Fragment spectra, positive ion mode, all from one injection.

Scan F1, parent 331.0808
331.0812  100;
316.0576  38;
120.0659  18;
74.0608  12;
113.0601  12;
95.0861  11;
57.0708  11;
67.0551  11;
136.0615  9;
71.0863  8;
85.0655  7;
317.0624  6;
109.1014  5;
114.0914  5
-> By mass alone: 120.0659 C4H10NO3+, 114.0914 C6H12NO+, 113.0601 C6H9O2+, 109.1014 C8H13+, 95.0861 C7H11+, 85.0655 C5H9O+, 71.0863 C5H11+. RT 376 s.

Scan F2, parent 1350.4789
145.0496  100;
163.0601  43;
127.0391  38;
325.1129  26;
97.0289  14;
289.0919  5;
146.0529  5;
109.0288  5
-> By mass alone: 127.0391 C6H7O3+, 97.0289 C5H5O2+. RT 380 s.

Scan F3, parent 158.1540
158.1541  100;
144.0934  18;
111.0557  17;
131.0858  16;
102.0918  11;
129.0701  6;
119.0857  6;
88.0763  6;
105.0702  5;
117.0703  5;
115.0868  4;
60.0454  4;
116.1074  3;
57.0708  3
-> Likely formula C9H19NO ([M+H]+, ion C9H20NO+). RT 373 s.

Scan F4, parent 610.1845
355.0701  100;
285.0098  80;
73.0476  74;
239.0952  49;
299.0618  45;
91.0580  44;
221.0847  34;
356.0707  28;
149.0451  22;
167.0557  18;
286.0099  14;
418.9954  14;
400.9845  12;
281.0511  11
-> By mass alone: 149.0451 C5H9O5+. RT 367 s.

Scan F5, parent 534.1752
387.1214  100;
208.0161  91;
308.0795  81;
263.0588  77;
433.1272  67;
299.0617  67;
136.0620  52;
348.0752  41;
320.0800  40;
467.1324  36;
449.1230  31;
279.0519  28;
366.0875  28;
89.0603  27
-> By mass alone: 136.0620 C5H6N5+, 89.0603 C4H9O2+. RT 379 s.

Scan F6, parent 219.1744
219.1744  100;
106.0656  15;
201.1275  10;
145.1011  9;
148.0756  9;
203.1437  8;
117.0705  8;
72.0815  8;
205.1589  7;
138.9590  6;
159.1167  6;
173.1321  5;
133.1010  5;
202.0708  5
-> Mass differences fit C2H6O to 173.1321. By mass alone: 117.0705 C9H9+. RT 378 s.

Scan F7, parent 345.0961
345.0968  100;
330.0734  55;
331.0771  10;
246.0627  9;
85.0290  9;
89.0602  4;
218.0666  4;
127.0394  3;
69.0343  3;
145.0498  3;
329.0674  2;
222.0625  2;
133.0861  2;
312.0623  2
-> The ion is C18H17O7+. RT 382 s.

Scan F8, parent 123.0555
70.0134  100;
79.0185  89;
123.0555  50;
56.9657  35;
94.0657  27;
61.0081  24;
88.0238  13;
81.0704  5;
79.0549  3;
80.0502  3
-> Tentative composition C6H7N2O+. Some main peaks are unassigned, so the spectrum may be mixed. RT 375 s.

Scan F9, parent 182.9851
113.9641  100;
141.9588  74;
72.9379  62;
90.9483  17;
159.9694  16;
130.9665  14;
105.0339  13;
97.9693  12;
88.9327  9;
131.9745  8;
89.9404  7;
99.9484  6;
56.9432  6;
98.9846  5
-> Reads as inorganic or metal-containing ion. RT 384 s.

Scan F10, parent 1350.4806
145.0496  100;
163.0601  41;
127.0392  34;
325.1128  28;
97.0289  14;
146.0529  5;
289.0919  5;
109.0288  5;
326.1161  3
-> By mass alone: 127.0392 C6H7O3+, 97.0289 C5H5O2+. RT 368 s.

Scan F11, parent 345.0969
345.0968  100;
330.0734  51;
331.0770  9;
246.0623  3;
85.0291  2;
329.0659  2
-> The ion is C18H17O7+. RT 368 s.

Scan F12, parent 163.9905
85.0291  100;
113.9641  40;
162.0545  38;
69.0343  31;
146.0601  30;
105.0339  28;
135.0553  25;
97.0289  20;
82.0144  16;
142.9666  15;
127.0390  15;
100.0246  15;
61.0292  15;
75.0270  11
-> Unknown. RT 385 s.

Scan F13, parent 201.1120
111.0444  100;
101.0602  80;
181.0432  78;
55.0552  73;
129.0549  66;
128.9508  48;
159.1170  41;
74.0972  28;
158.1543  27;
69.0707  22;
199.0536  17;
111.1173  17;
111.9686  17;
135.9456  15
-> The ion is C10H17O4+. RT 378 s.

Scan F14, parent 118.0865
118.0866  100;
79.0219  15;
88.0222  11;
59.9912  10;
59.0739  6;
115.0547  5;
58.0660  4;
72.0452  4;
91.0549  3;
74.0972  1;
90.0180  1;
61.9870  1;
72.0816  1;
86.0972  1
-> Tentative composition C5H12NO2+. RT 374 s.

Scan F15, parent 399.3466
111.0444  100 C6H7O2+;
129.0548  88 C6H9O3+;
71.0863  86 C5H11+;
101.0602  68 C5H9O2+;
85.1018  50 C6H13+;
57.0708  47 C4H9+;
149.0235  43;
147.0653  14 C6H11O4+;
95.0860  11 C7H11+;
55.0552  9 C4H7+;
109.1018  8 C8H13+;
83.0499  8 C5H7O+;
67.0551  7 C5H7+;
112.0477  7
-> Likely formula C24H46O4 ([M+H]+, ion C24H47O4+). Likely class: Fatty Acyls. RT 382 s.
Possible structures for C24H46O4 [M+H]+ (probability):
  bis(7-methyloctyl) hexanedioate, CC(C)CCCCCCOC(=O)CCCCC(=O)OCCCCCCC(C)C (16%)
  dinonyl hexanedioate, CCCCCCCCCOC(=O)CCCCC(=O)OCCCCCCCCC (3%)
  not listed (81%)

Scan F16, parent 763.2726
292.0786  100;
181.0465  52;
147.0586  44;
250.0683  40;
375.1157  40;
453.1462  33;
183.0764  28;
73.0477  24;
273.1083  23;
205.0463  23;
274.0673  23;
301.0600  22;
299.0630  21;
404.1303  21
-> Unknown. RT 378 s.

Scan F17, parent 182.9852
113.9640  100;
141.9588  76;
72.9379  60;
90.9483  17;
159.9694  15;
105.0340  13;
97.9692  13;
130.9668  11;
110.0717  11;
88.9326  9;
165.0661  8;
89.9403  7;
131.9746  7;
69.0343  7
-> Reads as inorganic or metal-containing ion. RT 372 s.

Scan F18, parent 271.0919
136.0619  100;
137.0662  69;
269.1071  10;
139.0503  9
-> By mass alone: 139.0503 C6H7N2O2+, 136.0619 C5H6N5+. RT 380 s.

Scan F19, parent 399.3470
111.0445  100 C6H7O2+;
129.0548  88 C6H9O3+;
71.0863  83 C5H11+;
101.0602  63 C5H9O2+;
85.1019  48 C6H13+;
57.0708  47 C4H9+;
149.0235  46;
147.0651  11 C6H11O4+;
55.0551  10 C4H7+;
83.0498  8 C5H7O+;
95.0861  7 C7H11+;
83.0864  7 C6H11+;
109.1014  7 C8H13+;
113.0601  6 C6H9O2+
-> Likely formula C24H46O4 ([M+H]+, ion C24H47O4+). Likely class: Fatty Acyls. RT 369 s.
Possible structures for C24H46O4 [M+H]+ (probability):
  bis(7-methyloctyl) hexanedioate, CC(C)CCCCCCOC(=O)CCCCC(=O)OCCCCCCC(C)C (16%)
  dinonyl hexanedioate, CCCCCCCCCOC(=O)CCCCC(=O)OCCCCCCCCC (3%)
  not listed (81%)

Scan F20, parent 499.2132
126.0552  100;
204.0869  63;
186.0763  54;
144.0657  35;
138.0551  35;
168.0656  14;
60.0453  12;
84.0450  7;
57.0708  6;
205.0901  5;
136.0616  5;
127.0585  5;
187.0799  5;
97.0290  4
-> By mass alone: 144.0657 C6H10NO3+, 138.0551 C7H8NO2+, 126.0552 C6H8NO2+, 84.0450 C4H6NO+. RT 385 s.

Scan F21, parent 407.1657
126.0552  100 C6H8NO2+;
204.0867  18 C8H14NO5+;
138.0551  15 C7H8NO2+;
144.0656  15 C6H10NO3+;
84.0451  14 C4H6NO+;
186.0763  13 C8H12NO4+;
127.0586  6;
168.0657  5 C8H10NO3+;
60.0453  5 C2H6NO+
-> Tentatively NAGOS-2, CC(=O)NC1C(O)OC(CO)C(OC2OC(CO)C(O)C(O)C2NC(C)=O)C1O (C16H28N2O11, [M+H-H2O]+). Likely class: Organooxygen compounds. RT 384 s.
Possible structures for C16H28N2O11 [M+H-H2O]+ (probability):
  NAGOS-2, CC(=O)NC1C(O)OC(CO)C(OC2OC(CO)C(O)C(O)C2NC(C)=O)C1O (66%)
  GlcpNAc-(1->3)-GalpNAc, CC(=O)NC1C(OC2C(O)C(CO)OC(O)C2NC(C)=O)OC(CO)C(O)C1O (7%)
  CC(=O)NC1C(O)OC(COC2OC(CO)C(O)C(O)C2NC(C)=O)C(O)C1O (3%)
  not listed (24%)

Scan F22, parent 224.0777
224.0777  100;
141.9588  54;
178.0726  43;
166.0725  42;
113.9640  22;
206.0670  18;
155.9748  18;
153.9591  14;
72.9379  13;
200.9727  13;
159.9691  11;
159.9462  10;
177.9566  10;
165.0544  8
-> Tentative composition C8H10N5O3+. The call may need more than this one scan. RT 375 s.

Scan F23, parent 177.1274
159.1170  100 C12H15+ (H2O lost);
136.0757  82;
149.0236  31;
144.0935  28 C11H12+•;
131.0859  26 C10H11+ (C2H6O lost);
161.0598  26;
136.0869  18;
121.1016  15 C9H13+ (C3H4O lost);
105.0704  13 C8H9+ (C4H8O lost);
119.0857  13 C9H11+ (C3H6O lost);
107.0860  12 C8H11+ (C4H6O lost);
160.0607  11;
177.1268  11 precursor;
93.0705  11 C7H9+ (C5H8O lost)
-> Likely formula C12H16O ([M+H]+, ion C12H17O+). RT 370 s.

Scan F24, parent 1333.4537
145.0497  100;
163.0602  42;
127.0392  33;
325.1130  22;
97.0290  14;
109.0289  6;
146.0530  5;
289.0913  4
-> By mass alone: 127.0392 C6H7O3+, 109.0289 C6H5O2+, 97.0290 C5H5O2+. RT 367 s.

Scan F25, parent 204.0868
113.9640  100;
149.0235  50;
126.0552  41 C6H8NO2+ (C2H6O3 lost);
85.0290  32 C4H5O2+;
138.0551  30 C7H8NO2+ (CH6O3 lost);
60.0453  29 C2H6NO+;
144.0657  27 C6H10NO3+ (C2H4O2 lost);
97.0289  20 C5H5O2+;
204.0868  20 precursor;
84.0450  19 C4H6NO+;
161.1285  15;
84.0814  10 C5H10N+;
96.0448  10 C5H6NO+;
154.9904  9
-> The ion is C8H14NO5+. RT 375 s.

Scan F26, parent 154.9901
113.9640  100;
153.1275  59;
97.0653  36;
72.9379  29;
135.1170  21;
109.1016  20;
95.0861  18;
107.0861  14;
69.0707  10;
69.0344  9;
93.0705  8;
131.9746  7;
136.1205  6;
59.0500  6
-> Likely iron adduct ion: FeC4H7N2O+. A better scan would help confirm this. RT 379 s.

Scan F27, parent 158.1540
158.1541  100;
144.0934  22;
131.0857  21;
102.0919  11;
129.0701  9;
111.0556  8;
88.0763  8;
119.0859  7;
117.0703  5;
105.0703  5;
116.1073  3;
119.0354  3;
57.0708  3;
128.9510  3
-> Likely formula C9H19NO ([M+H]+, ion C9H20NO+). RT 385 s.

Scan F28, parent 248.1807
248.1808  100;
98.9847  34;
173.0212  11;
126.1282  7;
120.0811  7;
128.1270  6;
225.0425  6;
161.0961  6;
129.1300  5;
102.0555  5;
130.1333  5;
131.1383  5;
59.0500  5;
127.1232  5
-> By mass alone: 127.1232 C7H15N2+, 126.1282 C8H16N+. RT 373 s.

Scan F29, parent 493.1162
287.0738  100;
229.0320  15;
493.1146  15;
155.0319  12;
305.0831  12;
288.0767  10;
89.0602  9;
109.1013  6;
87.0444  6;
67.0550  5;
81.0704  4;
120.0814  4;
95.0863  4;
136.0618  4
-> By mass alone: 109.1013 C8H13+, 89.0602 C4H9O2+, 87.0444 C4H7O2+. RT 371 s.

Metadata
Sample origin: Streptomyces nojiriensis
MS platform: Q Exactive HF
Preparation in this study: Culture extract analysed by LC-MS/MS on a Q Exactive HF; HPLC with UV detection at 310 and 420 nm; molecular networking on GNPS.
Run details: genotype: wild type; material: culture extract; genome: CP071139; strain: JCM 3382
Dataset: LC-MS/MS analaysis of Streptomyces nojiriensis JCM 3382 for secondary metabolite screening
